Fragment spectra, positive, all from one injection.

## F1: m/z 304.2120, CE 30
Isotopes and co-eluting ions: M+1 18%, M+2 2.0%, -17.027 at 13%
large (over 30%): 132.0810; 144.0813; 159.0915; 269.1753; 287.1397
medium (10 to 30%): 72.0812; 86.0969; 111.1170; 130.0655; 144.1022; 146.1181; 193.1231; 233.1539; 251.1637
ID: Tentative composition C15H30NO5+. Estimated probability 0.90. tR 359 s.
Peaks:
m/z 111.1170 C8H15+
m/z 193.1231 C12H17O2+
m/z 233.1539 C15H21O2+ (H9NO3 lost)
m/z 251.1637 C15H23O3+ (2 H2O + NH3 lost)
m/z 269.1753 C15H25O4+ (H2O + NH3 lost)

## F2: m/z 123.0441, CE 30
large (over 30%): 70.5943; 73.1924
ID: Tentative composition C7H7O2+. Possibly formed in the source. Some main peaks are unassigned, so the spectrum may be mixed. The spectrum may be mixed. tR 361 s.

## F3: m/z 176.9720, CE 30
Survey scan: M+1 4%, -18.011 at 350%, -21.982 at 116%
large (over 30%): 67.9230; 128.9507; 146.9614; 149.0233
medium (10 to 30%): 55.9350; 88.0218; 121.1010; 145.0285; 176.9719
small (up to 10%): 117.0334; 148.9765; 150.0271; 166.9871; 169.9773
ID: Likely inorganic or metal-containing ion. Estimated probability 0.80. tR 362 s.

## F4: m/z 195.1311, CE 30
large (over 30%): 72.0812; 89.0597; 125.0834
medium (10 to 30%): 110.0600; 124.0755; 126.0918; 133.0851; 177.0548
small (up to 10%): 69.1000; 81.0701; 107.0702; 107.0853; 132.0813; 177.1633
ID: Unassigned. The spectrum may be mixed. tR 363 s.

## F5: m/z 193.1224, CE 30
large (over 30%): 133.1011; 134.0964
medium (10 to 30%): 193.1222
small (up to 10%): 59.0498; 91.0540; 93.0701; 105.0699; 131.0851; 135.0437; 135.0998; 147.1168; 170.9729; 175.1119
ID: Composition C12H17O2+; not identified further. Some main peaks are unassigned, so the spectrum may be mixed. The spectrum may be mixed. tR 364 s.

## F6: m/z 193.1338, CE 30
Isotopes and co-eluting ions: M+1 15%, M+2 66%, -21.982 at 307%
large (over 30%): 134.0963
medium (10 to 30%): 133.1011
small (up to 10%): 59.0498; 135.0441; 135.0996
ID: Ion C11H17N2O+, likely [M+H]+ of C11H16N2O; structure open. Estimated probability 0.73. tR 365 s.
Peaks:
m/z 59.0498 C3H7O+
m/z 134.0963 C9H12N+ (C2H5NO lost)

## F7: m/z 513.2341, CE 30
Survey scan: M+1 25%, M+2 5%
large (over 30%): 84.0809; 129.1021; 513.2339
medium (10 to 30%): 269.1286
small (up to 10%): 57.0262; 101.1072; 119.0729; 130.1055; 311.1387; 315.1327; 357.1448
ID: Tentative composition C26H33N4O7+. Estimated probability 0.51. tR 368 s.
Peaks:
m/z 84.0809 C5H10N+
m/z 101.1072 C5H13N2+
m/z 129.1021 C6H13N2O+
m/z 269.1286 C16H17N2O2+
m/z 311.1387 C18H19N2O3+
m/z 315.1327 C17H19N2O4+
m/z 357.1448 C19H21N2O5+
m/z 513.2339 C26H33N4O7+ (precursor)

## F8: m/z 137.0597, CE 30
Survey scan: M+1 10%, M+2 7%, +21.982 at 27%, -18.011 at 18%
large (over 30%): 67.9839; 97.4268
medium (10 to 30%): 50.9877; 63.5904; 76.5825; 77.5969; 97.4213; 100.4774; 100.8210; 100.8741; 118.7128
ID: Tentative composition C8H9O2+. Possibly formed in the source. Some main peaks are unassigned, so the spectrum may be mixed. tR 369 s.

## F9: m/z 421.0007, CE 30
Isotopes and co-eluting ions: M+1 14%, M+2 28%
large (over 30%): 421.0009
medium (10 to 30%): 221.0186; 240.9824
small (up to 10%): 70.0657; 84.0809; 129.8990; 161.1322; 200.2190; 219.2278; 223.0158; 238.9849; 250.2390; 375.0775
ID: By mass alone: 161.1322 C12H17+, 84.0809 C5H10N+, 70.0657 C4H8N+. Possible markers: 84.0809 (lysine or pipecolate immonium), 70.0657 (proline immonium). tR 373 s.

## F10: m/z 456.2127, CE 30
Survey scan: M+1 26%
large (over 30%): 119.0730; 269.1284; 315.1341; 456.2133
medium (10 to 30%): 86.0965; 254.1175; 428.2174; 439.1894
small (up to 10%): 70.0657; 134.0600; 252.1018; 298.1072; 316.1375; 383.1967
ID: [M+H]+ of C24H29N3O6; a weak lead is Renieramide, CC(C)CC1NC(=O)C(N)Cc2ccc(O)c(c2)Oc2ccc(cc2)CC(C(=O)O)NC1=O or something close to it. Likely class: Carboxylic acids and derivatives. Estimated probability 0.51. tR 374 s.
Ranked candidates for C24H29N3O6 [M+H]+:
Renieramide, CC(C)CC1NC(=O)C(N)Cc2ccc(O)c(c2)Oc2ccc(cc2)CC(C(=O)O)NC1=O (0.35)
CCC(C)C1NC(=O)C(N)Cc2ccc(O)c(c2)Oc2ccc(cc2)CC(C(=O)O)NC1=O (in silico) (0.07)
something else (0.58)
Peaks:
m/z 70.0657 C4H8N+
m/z 86.0965 C5H12N+
m/z 119.0730 C8H9N+•
m/z 134.0600 C8H8NO+
m/z 252.1018 C16H14NO2+
m/z 254.1175 C16H16NO2+
m/z 269.1284 C16H17N2O2+
m/z 298.1072 C17H16NO4+
m/z 315.1341 C17H19N2O4+
m/z 383.1967 C22H27N2O4+ (C2H3NO2 lost)
m/z 428.2174 C23H30N3O5+ (CO lost)
m/z 456.2133 C24H30N3O6+ (precursor)

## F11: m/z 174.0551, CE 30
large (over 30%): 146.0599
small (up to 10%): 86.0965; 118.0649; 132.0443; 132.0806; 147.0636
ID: Ion C10H8NO2+, likely [M+H]+ of C10H7NO2; structure open. Estimated probability 0.70. The spectrum may be mixed. tR 383 s.
Ranked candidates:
N-Phenylmaleimide, O=C1C=CC(=O)N1c1ccccc1 as [M+H]+ (0.09)
(2-oxo-2,3-dihydro-1H-indol-3-yl)acetic acid, O=C(O)CC1C(O)=Nc2ccccc21 as [M+H-H2O]+ (0.06)
something else (0.85)
Peaks:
m/z 132.0443 C8H6NO+ (C2H2O lost)
m/z 146.0599 C9H8NO+ (CO lost)

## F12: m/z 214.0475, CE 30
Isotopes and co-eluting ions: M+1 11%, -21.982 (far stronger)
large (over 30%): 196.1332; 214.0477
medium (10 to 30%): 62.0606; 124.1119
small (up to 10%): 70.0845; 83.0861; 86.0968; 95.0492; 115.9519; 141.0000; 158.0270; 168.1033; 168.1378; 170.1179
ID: Composition C10H9NNaO3+; not identified further. This ion alone may not settle the call. tR 383 s.

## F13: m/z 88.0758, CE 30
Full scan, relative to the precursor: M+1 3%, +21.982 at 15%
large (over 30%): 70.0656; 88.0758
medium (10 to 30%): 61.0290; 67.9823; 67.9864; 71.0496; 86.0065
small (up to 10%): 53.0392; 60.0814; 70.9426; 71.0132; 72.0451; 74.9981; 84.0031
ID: Ion C4H10NO+, likely [M+H]+ of C4H9NO; structure open. Estimated probability 0.89. tR 385 s.
Peaks:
m/z 53.0392 C4H5+ (H2O + NH3 lost)
m/z 60.0814 C3H10N+ (CO lost)
m/z 70.0656 C4H8N+ (H2O lost)
m/z 71.0496 C4H7O+ (NH3 lost)
m/z 72.0451 C3H6NO+ (CH4 lost)
m/z 88.0758 C4H10NO+ (precursor)

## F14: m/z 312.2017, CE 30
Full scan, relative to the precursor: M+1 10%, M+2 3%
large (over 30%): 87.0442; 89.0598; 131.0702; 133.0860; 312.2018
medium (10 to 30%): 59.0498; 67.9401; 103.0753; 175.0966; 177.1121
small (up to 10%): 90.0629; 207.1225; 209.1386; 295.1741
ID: Ion C13H30NO7+, likely [M+NH4]+ of C13H26O7; structure open. Estimated probability 0.79. tR 389 s.
Ranked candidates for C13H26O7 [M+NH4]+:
COCCOCCOCCOCCOCCC(=O)OC (0.29)
OCCOCCOCCOCCOCCOCC1CO1 (0.04)
COCCOCCOCCOCCOCCOCC=O (0.04)
something else (0.63)
Peaks:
m/z 59.0498 C3H7O+
m/z 87.0442 C4H7O2+
m/z 89.0598 C4H9O2+
m/z 103.0753 C5H11O2+
m/z 131.0702 C6H11O3+
m/z 177.1121 C8H17O4+
m/z 207.1225 C9H19O5+
m/z 209.1386 C9H21O5+
m/z 295.1741 C13H27O7+ (NH3 lost)
m/z 312.2018 C13H30NO7+ (precursor)

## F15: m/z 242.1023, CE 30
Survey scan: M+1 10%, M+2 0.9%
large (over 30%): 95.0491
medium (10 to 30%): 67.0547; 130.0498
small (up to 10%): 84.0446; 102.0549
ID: [M+H]+ of C11H15NO5; best candidate, uncertain: 2-[[(2E,4E)-hexa-2,4-dienoyl]amino]pentanedioic acid, CC=CC=CC(=O)NC(CCC(=O)O)C(=O)O. Likely class: Carboxylic acids and derivatives. Estimated probability 0.61. tR 391 s.
Ranked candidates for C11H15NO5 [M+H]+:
2-[[(2E,4E)-hexa-2,4-dienoyl]amino]pentanedioic acid, CC=CC=CC(=O)NC(CCC(=O)O)C(=O)O (0.61)
2-(cyclopent-3-ene-1-carbonylamino)pentanedioic acid, O=C(O)CCC(NC(=O)C1CC=CC1)C(=O)O (0.04)
something else (0.35)
Peaks:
m/z 67.0547 C5H7+
m/z 84.0446 C4H6NO+
m/z 95.0491 C6H7O+
m/z 130.0498 C5H8NO3+

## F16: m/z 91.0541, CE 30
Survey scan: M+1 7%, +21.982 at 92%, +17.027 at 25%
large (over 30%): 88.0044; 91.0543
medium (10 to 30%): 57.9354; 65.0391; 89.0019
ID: Tentative composition C7H7+. This scan alone may not settle the call. tR 394 s.

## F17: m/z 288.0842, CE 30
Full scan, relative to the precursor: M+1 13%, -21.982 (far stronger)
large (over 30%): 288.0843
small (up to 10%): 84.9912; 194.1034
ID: Composition C13H15NNaO5+; not identified further. This ion alone may not settle the call. tR 396 s.

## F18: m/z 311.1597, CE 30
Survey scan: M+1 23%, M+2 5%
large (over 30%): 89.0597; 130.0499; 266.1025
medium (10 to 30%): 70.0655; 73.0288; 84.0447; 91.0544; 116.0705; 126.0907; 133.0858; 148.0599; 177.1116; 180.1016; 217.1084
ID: Ranked ion formulas (unconfirmed): C15H23N2O5+ (92% of fragment height). Top candidate: [M+H]+ of C15H22N2O5. Assuming C15H23N2O5+: peaks explained: 266.1025 C13H16NO5+, 180.1016 C10H14NO2+, 177.1116 C8H17O4+, 148.0599 C5H10NO4+, 130.0499 C5H8NO3+, 126.0907 C7H12NO+, 116.0705 C5H10NO2+, 91.0544 C7H7+, 89.0597 C4H9O2+, 84.0447 C4H6NO+, 73.0288 C3H5O2+, 70.0655 C4H8N+. Losses from the precursor: C2H7N to 266.1025. tR 396 s.

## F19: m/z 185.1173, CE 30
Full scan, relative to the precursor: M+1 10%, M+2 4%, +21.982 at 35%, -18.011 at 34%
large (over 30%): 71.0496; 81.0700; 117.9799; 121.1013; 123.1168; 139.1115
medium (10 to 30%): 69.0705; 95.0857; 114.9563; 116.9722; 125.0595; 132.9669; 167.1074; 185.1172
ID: Ion C10H17O3+, likely [M+H]+ of C10H16O3; structure open. Estimated probability 0.82. tR 405 s.
Peaks:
m/z 69.0705 C5H9+
m/z 71.0496 C4H7O+
m/z 81.0700 C6H9+
m/z 95.0857 C7H11+ (C3H6O3 lost)
m/z 121.1013 C9H13+ (CH2O2 + H2O lost)
m/z 123.1168 C9H15+ (CH2O3 lost)
m/z 125.0595 C7H9O2+ (C3H8O lost)
m/z 139.1115 C9H15O+ (CH2O2 lost)
m/z 167.1074 C10H15O2+ (H2O lost)
m/z 185.1172 C10H17O3+ (precursor)

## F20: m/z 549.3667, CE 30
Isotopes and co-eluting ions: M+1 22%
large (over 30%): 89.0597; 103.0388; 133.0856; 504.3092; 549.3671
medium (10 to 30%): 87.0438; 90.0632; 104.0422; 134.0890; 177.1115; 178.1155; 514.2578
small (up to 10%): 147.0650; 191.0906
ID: Ion C24H54NO12+, likely [M+NH4]+ of C24H50O12; structure open. Likely class: Organooxygen compounds. The selected precursor is its M+1 isotope peak. Estimated probability 0.88. tR 406 s.

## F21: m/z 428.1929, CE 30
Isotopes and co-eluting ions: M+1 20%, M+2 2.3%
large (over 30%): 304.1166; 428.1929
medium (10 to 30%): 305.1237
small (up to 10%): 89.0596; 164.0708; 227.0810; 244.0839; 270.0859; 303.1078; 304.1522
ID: By mass alone: 89.0596 C4H9O2+. tR 407 s.

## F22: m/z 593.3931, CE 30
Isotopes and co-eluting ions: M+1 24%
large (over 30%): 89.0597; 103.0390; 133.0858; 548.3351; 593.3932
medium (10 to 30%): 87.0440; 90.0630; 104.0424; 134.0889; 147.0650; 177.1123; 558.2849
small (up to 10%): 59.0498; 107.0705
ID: Ion C26H58NO13+, likely [M+NH4]+ of C26H54O13; structure open. Likely class: Organooxygen compounds. The selected precursor is its M+1 isotope peak. Estimated probability 0.72. tR 421 s.

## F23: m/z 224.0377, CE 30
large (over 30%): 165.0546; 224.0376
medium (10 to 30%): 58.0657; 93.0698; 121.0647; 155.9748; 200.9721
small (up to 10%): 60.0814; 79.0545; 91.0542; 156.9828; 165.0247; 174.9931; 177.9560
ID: Ranked ion formulas (unconfirmed): C10H10NO3S+ (74% of fragment height). Top candidate: [M+H]+ of C10H9NO3S. Assuming C10H10NO3S+: assigned ions: 165.0546 C9H9O3+, 121.0647 C8H9O+, 93.0698 C7H9+, 91.0542 C7H7+, 79.0545 C6H7+. Losses from the precursor: C5H8 to 155.9748. The spectrum may be mixed. tR 425 s.

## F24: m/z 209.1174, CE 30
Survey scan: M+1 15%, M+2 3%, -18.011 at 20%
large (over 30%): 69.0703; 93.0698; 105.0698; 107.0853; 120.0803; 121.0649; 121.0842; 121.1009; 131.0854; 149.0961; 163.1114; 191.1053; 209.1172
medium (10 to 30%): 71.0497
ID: Losses from the precursor: CH2O2 to 163.1114, C2H4O2 to 149.0961. By mass alone: 149.0961 C10H13O+, 131.0854 C10H11+, 121.1009 C9H13+, 121.0649 C8H9O+, 107.0853 C8H11+, 105.0698 C8H9+, 93.0698 C7H9+, 71.0497 C4H7O+, 69.0703 C5H9+. tR 427 s.

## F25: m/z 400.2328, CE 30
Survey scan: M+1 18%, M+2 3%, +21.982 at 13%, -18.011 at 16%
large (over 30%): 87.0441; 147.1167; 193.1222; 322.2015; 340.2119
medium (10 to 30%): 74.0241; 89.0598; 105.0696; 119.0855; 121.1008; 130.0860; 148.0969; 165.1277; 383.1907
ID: Ion C20H34NO7+, likely [M+H]+ of C20H33NO7; structure open. Estimated probability 0.71. tR 429 s.
Peaks:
m/z 74.0241 C2H4NO2+
m/z 87.0441 C4H7O2+
m/z 89.0598 C4H9O2+
m/z 105.0696 C8H9+
m/z 119.0855 C9H11+
m/z 121.1008 C9H13+
m/z 130.0860 C6H12NO2+
m/z 147.1167 C11H15+
m/z 148.0969 C6H14NO3+
m/z 165.1277 C11H17O+
m/z 193.1222 C12H17O2+
m/z 322.2015 C18H28NO4+ (C2H6O3 lost)
m/z 340.2119 C18H30NO5+ (C2H4O2 lost)

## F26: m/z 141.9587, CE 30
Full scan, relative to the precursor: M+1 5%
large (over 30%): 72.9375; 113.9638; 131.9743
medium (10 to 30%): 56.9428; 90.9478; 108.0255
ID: Likely inorganic or metal-containing ion. Estimated probability 0.80. tR 433 s.

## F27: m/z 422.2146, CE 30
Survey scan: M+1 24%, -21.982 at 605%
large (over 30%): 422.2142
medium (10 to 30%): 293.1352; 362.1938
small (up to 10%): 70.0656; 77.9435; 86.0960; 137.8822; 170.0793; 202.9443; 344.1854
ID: Ranked ion formulas (unconfirmed): C20H33NNaO7+ (74% of fragment height). Top candidate: [M+Na]+ of C20H33NO7. Assuming C20H33NNaO7+: fragments: 362.1938 C18H29NNaO5+, 344.1854 C20H26NO4+, 293.1352 C14H22NaO5+, 170.0793 C6H13NNaO3+, 86.0960 C5H12N+, 70.0656 C4H8N+. Losses from the precursor: C2H4O2 to 362.1938. tR 435 s.

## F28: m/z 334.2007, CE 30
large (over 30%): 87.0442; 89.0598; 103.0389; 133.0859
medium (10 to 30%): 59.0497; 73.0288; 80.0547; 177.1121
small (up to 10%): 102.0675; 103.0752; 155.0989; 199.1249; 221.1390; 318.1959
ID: Ranked ion formulas (unconfirmed): C19H28NO4+ (72% of fragment height). Assuming C19H28NO4+: fragment formulas: 103.0752 C5H11O2+, 103.0389 C4H7O3+, 87.0442 C4H7O2+, 73.0288 C3H5O2+, 59.0497 C3H7O+. The spectrum may be mixed. tR 450 s.

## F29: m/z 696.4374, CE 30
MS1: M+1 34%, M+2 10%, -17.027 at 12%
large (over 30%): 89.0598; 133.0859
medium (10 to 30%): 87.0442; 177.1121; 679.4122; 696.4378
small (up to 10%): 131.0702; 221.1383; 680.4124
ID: [M+NH4]+ of C30H62O16, probably HO-PEG15-OH, OCCOCCOCCOCCOCCOCCOCCOCCOCCOCCOCCOCCOCCOCCOCCO. Likely class: Organooxygen compounds. Estimated probability 0.87. tR 450 s.
Ranked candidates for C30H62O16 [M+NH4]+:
HO-PEG15-OH, OCCOCCOCCOCCOCCOCCOCCOCCOCCOCCOCCOCCOCCOCCOCCO (0.87)
something else (0.13)
Peaks:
m/z 87.0442 C4H7O2+
m/z 89.0598 C4H9O2+ (*CCOCCO)
m/z 177.1121 C8H17O4+ (*CCOCCOCCOCCO)
m/z 679.4122 C30H63O16+ (NH3 lost)
m/z 696.4378 C30H66NO16+ (precursor)

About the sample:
Acquired on: Thermo Scientific Q Exactive Plus
